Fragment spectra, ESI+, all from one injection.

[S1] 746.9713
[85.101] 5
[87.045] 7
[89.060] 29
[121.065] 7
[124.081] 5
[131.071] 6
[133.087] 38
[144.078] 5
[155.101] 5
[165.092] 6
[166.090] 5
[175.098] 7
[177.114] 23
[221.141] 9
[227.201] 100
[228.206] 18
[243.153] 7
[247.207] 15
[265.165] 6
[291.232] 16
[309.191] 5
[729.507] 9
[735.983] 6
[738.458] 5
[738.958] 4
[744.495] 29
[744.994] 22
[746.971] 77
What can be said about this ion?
Fragments with one fitting formula: 131.071 C6H11O3+, 89.060 C4H9O2+, 87.045 C4H7O2+. Often a marker: 89.060 (polyethylene glycol unit); isomers are possible. Formula: undetermined. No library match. Retention time: 6.2 min.

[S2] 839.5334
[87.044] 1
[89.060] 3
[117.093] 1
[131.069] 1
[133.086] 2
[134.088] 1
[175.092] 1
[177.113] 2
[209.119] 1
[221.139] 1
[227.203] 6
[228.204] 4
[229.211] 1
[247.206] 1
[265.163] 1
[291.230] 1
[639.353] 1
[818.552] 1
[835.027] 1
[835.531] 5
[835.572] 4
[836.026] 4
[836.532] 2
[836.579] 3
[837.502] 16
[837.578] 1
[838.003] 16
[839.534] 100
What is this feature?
Ion formula probably C40H80NaO16+. Retention time: 6.2 min.

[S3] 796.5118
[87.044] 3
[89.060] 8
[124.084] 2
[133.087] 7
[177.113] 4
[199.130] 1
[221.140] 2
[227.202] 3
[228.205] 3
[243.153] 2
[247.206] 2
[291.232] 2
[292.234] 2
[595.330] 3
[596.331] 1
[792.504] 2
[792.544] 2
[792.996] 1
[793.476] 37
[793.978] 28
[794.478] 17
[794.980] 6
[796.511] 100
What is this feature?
Fragments with one fitting formula: 133.087 C6H13O3+, 89.060 C4H9O2+, 87.044 C4H7O2+. Often a marker: 133.087 (polyethylene glycol unit), 89.060 (polyethylene glycol unit); isomers are possible. Formula: undetermined. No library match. Retention time: 6.2 min.

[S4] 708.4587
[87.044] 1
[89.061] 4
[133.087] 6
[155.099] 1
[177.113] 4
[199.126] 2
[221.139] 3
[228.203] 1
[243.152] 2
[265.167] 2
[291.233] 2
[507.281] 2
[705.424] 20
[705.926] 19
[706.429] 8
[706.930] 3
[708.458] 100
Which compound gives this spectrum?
Fragments with one fitting formula: 133.087 C6H13O3+, 89.061 C4H9O2+, 87.044 C4H7O2+. Often a marker: 133.087 (polyethylene glycol unit), 89.061 (polyethylene glycol unit); isomers are possible. Formula: undetermined. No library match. Retention time: 6.3 min.

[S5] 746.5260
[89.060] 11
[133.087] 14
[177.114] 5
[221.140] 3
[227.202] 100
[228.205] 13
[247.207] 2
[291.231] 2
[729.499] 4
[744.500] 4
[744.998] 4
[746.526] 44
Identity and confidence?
[M+NH4]+ of C36H72O14; probably CCCCCCCCCCCC(=O)OCCOCCOCCOCCOCCOCCOCCOCCOCCOCCOCCOCCO or a near isomer. Likely class: Fatty Acyls. (p = 0.72). Retention time: 6.3 min.
Annotated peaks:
  m/z 746.526 C36H76NO14+ precursor
  m/z 729.499 C36H73O14+ (NH3 lost)
  m/z 227.202 C14H27O2+
  m/z 177.114 C8H17O4+
  m/z 133.087 C6H13O3+
  m/z 89.060 C4H9O2+
Chance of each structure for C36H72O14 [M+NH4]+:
  CCCCCCCCCCCC(=O)OCCOCCOCCOCCOCCOCCOCCOCCOCCOCCOCCOCCO (0.72)
  not listed (0.28)

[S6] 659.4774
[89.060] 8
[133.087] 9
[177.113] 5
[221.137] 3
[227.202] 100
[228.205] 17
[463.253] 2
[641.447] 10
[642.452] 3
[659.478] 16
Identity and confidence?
Fragments with one fitting formula: 133.087 C6H13O3+, 89.060 C4H9O2+. Tentative formulas, best first: C42H63N2O4+ (72% of fragment height); C34H67N4O6S+ (78% of fragment height). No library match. Retention time: 6.3 min.

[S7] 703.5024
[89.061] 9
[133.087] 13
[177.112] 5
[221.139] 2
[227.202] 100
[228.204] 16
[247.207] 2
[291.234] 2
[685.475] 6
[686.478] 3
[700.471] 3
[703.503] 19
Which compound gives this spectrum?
Ion formula probably C34H72NO13+. What was isolated is the M+1 isotope of that ion. (p = 0.61). Retention time: 6.3 min.

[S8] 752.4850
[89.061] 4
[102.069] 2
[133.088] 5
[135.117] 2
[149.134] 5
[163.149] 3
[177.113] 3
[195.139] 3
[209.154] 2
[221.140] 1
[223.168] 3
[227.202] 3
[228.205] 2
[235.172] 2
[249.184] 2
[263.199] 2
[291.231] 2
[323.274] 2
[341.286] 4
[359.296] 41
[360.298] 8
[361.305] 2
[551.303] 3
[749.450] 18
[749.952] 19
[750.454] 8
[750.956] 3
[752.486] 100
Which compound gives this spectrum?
Fragments with one fitting formula: 163.149 C12H19+, 135.117 C10H15+, 89.061 C4H9O2+. Formula: undetermined. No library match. Retention time: 6.3 min.

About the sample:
Source: Homo sapiens
MS platform: maXis
Study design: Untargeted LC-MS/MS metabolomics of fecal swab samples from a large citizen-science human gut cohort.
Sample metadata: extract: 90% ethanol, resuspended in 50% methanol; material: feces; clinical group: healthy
Dataset: AmericanGut3K dataset
Tags: Fecal
Accession: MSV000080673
